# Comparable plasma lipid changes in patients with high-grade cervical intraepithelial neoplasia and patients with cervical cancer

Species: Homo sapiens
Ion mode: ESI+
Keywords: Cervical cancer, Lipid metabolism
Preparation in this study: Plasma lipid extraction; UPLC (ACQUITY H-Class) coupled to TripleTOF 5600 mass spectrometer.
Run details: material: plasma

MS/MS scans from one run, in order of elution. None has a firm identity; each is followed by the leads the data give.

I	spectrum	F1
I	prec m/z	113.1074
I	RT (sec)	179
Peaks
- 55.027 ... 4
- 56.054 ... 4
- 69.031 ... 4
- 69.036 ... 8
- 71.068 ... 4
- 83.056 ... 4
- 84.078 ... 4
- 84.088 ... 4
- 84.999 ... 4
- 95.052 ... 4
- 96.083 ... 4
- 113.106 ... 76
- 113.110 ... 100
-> Likely formula C6H12N2 ([M+H]+, ion C6H13N2+).

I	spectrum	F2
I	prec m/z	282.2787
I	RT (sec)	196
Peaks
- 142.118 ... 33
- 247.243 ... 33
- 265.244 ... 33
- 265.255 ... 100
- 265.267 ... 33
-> Ion formula probably C18H36NO+. A better scan would help confirm this.

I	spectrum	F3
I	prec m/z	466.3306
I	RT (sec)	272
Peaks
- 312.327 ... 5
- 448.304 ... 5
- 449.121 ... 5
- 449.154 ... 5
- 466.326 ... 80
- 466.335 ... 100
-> Ion formula probably C23H49NO6P+. A better scan would help confirm this.

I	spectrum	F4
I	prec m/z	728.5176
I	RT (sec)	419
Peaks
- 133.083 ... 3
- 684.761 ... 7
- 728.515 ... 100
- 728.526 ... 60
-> Ion formula probably C40H75NO8P+. A better scan would help confirm this.

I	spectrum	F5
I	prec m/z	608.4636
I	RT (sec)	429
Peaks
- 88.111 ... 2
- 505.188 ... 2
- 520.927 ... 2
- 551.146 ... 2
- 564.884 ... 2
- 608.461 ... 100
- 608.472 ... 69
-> Ion formula probably C32H67NO7P+. A better scan would help confirm this.

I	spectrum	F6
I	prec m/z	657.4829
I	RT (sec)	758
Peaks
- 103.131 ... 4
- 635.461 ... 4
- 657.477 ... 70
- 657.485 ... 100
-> Ion formula probably C39H70KO5+. Another ion of the same compound would help confirm this.
